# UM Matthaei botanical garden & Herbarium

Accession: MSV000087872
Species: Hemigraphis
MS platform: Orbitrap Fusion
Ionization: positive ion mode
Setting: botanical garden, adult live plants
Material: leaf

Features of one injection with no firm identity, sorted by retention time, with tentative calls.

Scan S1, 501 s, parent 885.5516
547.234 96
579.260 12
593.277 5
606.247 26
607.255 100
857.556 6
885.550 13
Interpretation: Tentatively Pheophytin-b, C=Cc1c(C)c2cc3nc(c4c5[nH]c(cc6nc(cc1[nH]2)C(C=O)=C6CC)c(C)c5C(=O)C4C(=O)OC)C(CCC(=O)OCC=C(C)CCCC(C)CCCC(C)CCCC(C)C)C3C or a related isomer (C55H72N4O6, [M+H]+).
Fragment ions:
- m/z 885.550 C55H73N4O6+ precursor
- m/z 857.556 C54H73N4O5+
- m/z 607.255 C35H35N4O6+
- m/z 606.247 C35H34N4O6+•
- m/z 593.277 C35H37N4O5+
- m/z 579.260 C34H35N4O5+
- m/z 547.234 C33H31N4O4+
Chance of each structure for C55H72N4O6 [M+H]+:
- Pheophytin-b, C=Cc1c(C)c2cc3nc(c4c5[nH]c(cc6nc(cc1[nH]2)C(C=O)=C6CC)c(C)c5C(=O)C4C(=O)OC)C(CCC(=O)OCC=C(C)CCCC(C)CCCC(C)CCCC(C)C)C3C: 67%
- not listed: 33%

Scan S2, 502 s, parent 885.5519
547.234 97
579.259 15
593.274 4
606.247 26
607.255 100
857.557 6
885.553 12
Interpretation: Tentatively Pheophytin-b, C=Cc1c(C)c2cc3nc(c4c5[nH]c(cc6nc(cc1[nH]2)C(C=O)=C6CC)c(C)c5C(=O)C4C(=O)OC)C(CCC(=O)OCC=C(C)CCCC(C)CCCC(C)CCCC(C)C)C3C or a related isomer (C55H72N4O6, [M+H]+). Likely class: Tetrapyrroles and derivatives.
Fragment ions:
- m/z 885.553 C55H73N4O6+ precursor
- m/z 857.557 C54H73N4O5+
- m/z 607.255 C35H35N4O6+
- m/z 606.247 C35H34N4O6+•
- m/z 579.259 C34H35N4O5+
- m/z 547.234 C33H31N4O4+
Chance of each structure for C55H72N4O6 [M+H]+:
- Pheophytin-b, C=Cc1c(C)c2cc3nc(c4c5[nH]c(cc6nc(cc1[nH]2)C(C=O)=C6CC)c(C)c5C(=O)C4C(=O)OC)C(CCC(=O)OCC=C(C)CCCC(C)CCCC(C)CCCC(C)C)C3C: 67%
- not listed: 33%

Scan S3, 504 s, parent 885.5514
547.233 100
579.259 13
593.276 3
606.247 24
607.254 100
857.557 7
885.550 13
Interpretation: Tentatively Pheophytin-b, C=Cc1c(C)c2cc3nc(c4c5[nH]c(cc6nc(cc1[nH]2)C(C=O)=C6CC)c(C)c5C(=O)C4C(=O)OC)C(CCC(=O)OCC=C(C)CCCC(C)CCCC(C)CCCC(C)C)C3C or a related isomer (C55H72N4O6, [M+H]+). Likely class: Tetrapyrroles and derivatives.
Fragment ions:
- m/z 885.550 C55H73N4O6+ precursor
- m/z 857.557 C54H73N4O5+
- m/z 607.254 C35H35N4O6+
- m/z 606.247 C35H34N4O6+•
- m/z 579.259 C34H35N4O5+
- m/z 547.233 C33H31N4O4+
Chance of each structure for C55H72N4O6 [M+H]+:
- Pheophytin-b, C=Cc1c(C)c2cc3nc(c4c5[nH]c(cc6nc(cc1[nH]2)C(C=O)=C6CC)c(C)c5C(=O)C4C(=O)OC)C(CCC(=O)OCC=C(C)CCCC(C)CCCC(C)CCCC(C)C)C3C: 67%
- not listed: 33%

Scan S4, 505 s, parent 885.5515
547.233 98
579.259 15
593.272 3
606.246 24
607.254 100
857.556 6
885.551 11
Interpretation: Tentatively Pheophytin-b, C=Cc1c(C)c2cc3nc(c4c5[nH]c(cc6nc(cc1[nH]2)C(C=O)=C6CC)c(C)c5C(=O)C4C(=O)OC)C(CCC(=O)OCC=C(C)CCCC(C)CCCC(C)CCCC(C)C)C3C or a related isomer (C55H72N4O6, [M+H]+). Likely class: Tetrapyrroles and derivatives.
Fragment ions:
- m/z 885.551 C55H73N4O6+ precursor
- m/z 857.556 C54H73N4O5+
- m/z 607.254 C35H35N4O6+
- m/z 606.246 C35H34N4O6+•
- m/z 579.259 C34H35N4O5+
- m/z 547.233 C33H31N4O4+
Chance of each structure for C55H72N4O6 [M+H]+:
- Pheophytin-b, C=Cc1c(C)c2cc3nc(c4c5[nH]c(cc6nc(cc1[nH]2)C(C=O)=C6CC)c(C)c5C(=O)C4C(=O)OC)C(CCC(=O)OCC=C(C)CCCC(C)CCCC(C)CCCC(C)C)C3C: 67%
- not listed: 33%

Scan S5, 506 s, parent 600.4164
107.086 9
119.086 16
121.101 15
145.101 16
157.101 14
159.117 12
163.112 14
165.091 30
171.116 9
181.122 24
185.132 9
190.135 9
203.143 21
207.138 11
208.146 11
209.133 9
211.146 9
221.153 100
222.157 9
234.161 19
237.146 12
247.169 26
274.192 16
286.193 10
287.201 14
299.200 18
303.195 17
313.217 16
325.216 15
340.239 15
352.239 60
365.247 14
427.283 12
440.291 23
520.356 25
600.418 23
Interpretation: Ion formula probably C40H55O4+. What was isolated is the M+1 isotope of that ion.

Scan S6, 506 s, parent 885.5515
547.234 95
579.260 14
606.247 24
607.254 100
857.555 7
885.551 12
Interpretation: Tentatively Pheophytin-b, C=Cc1c(C)c2cc3nc(c4c5[nH]c(cc6nc(cc1[nH]2)C(C=O)=C6CC)c(C)c5C(=O)C4C(=O)OC)C(CCC(=O)OCC=C(C)CCCC(C)CCCC(C)CCCC(C)C)C3C or a related isomer (C55H72N4O6, [M+H]+).
Fragment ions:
- m/z 885.551 C55H73N4O6+ precursor
- m/z 857.555 C54H73N4O5+
- m/z 607.254 C35H35N4O6+
- m/z 606.247 C35H34N4O6+•
- m/z 579.260 C34H35N4O5+
- m/z 547.234 C33H31N4O4+
Chance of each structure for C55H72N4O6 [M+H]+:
- Pheophytin-b, C=Cc1c(C)c2cc3nc(c4c5[nH]c(cc6nc(cc1[nH]2)C(C=O)=C6CC)c(C)c5C(=O)C4C(=O)OC)C(CCC(=O)OCC=C(C)CCCC(C)CCCC(C)CCCC(C)C)C3C: 67%
- not listed: 33%

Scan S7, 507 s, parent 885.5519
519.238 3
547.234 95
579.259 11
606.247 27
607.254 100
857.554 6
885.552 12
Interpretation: Tentatively Pheophytin-b, C=Cc1c(C)c2cc3nc(c4c5[nH]c(cc6nc(cc1[nH]2)C(C=O)=C6CC)c(C)c5C(=O)C4C(=O)OC)C(CCC(=O)OCC=C(C)CCCC(C)CCCC(C)CCCC(C)C)C3C or a related isomer (C55H72N4O6, [M+H]+). Likely class: Tetrapyrroles and derivatives.
Fragment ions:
- m/z 885.552 C55H73N4O6+ precursor
- m/z 607.254 C35H35N4O6+
- m/z 606.247 C35H34N4O6+•
- m/z 579.259 C34H35N4O5+
- m/z 547.234 C33H31N4O4+
Chance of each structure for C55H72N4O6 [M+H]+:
- Pheophytin-b, C=Cc1c(C)c2cc3nc(c4c5[nH]c(cc6nc(cc1[nH]2)C(C=O)=C6CC)c(C)c5C(=O)C4C(=O)OC)C(CCC(=O)OCC=C(C)CCCC(C)CCCC(C)CCCC(C)C)C3C: 67%
- not listed: 33%

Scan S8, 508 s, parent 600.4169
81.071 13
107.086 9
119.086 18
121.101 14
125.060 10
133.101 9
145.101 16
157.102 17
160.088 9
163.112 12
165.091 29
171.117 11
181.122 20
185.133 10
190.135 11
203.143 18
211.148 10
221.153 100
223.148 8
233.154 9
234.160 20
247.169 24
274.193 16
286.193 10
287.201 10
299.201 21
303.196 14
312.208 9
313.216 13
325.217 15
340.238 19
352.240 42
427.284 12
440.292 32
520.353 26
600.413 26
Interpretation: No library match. No formula scored well. Fragments with one fitting formula: 171.117 C13H15+, 157.102 C12H13+, 145.101 C11H13+, 133.101 C10H13+, 125.060 C7H9O2+, 121.101 C9H13+, 119.086 C9H11+, 107.086 C8H11+, 81.071 C6H9+.
